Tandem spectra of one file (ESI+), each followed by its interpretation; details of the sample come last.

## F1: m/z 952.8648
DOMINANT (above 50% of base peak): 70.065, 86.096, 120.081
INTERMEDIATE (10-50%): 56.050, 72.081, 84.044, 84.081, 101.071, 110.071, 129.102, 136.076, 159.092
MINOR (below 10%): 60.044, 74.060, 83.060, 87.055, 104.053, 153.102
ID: Low-mass fragments fit 159.092 C10H11N2+, 153.102 C8H13N2O+, 136.076 C8H10NO+, 129.102 C6H13N2O+, 120.081 C8H10N+, 110.071 C5H8N3+, 101.071 C4H9N2O+, 87.055 C3H7N2O+, 86.096 C5H12N+, 84.081 C5H10N+, 84.044 C4H6NO+, 83.060 C4H7N2+, 74.060 C3H8NO+, 72.081 C4H10N+, 70.065 C4H8N+, 60.044 C2H6NO+, 56.050 C3H6N+. Often a marker: 120.081 (phenylalanine immonium), 110.071 (histidine immonium), 86.096 (leucine or isoleucine immonium); isomers are possible. RT = 305 s

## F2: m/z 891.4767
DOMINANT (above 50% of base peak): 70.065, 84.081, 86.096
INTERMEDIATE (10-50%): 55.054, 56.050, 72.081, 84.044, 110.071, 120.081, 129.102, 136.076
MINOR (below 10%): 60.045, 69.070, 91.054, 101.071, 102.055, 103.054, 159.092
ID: Low-mass fragments fit 159.092 C10H11N2+, 136.076 C8H10NO+, 129.102 C6H13N2O+, 120.081 C8H10N+, 110.071 C5H8N3+, 103.054 C8H7+, 102.055 C4H8NO2+, 101.071 C4H9N2O+, 91.054 C7H7+, 86.096 C5H12N+, 84.081 C5H10N+, 84.044 C4H6NO+, 72.081 C4H10N+, 70.065 C4H8N+, 69.070 C5H9+, 60.045 C2H6NO+, 56.050 C3H6N+, 55.054 C4H7+. Often a marker: 120.081 (phenylalanine immonium), 110.071 (histidine immonium), 86.096 (leucine or isoleucine immonium); isomers are possible. RT = 305 s

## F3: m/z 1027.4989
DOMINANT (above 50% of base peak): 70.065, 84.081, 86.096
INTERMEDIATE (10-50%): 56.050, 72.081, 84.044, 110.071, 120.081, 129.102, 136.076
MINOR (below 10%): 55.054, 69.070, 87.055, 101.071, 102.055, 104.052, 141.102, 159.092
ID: Low-mass fragments fit 159.092 C10H11N2+, 141.102 C7H13N2O+, 136.076 C8H10NO+, 129.102 C6H13N2O+, 120.081 C8H10N+, 110.071 C5H8N3+, 102.055 C4H8NO2+, 101.071 C4H9N2O+, 87.055 C3H7N2O+, 86.096 C5H12N+, 84.081 C5H10N+, 84.044 C4H6NO+, 72.081 C4H10N+, 70.065 C4H8N+, 69.070 C5H9+, 56.050 C3H6N+, 55.054 C4H7+. Often a marker: 136.076 (tyrosine immonium), 120.081 (phenylalanine immonium), 110.071 (histidine immonium); isomers are possible. RT = 306 s

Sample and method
Organism or sample type: Mus musculus
Acquired on: Q Exactive
Study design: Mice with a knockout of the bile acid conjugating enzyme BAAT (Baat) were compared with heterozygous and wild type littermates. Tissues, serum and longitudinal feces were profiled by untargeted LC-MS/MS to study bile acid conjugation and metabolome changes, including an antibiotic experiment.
Extract: 70% methanol
Material: feces
Genotype: wild type
Title: BAAT knockout mouse metabolome
Repository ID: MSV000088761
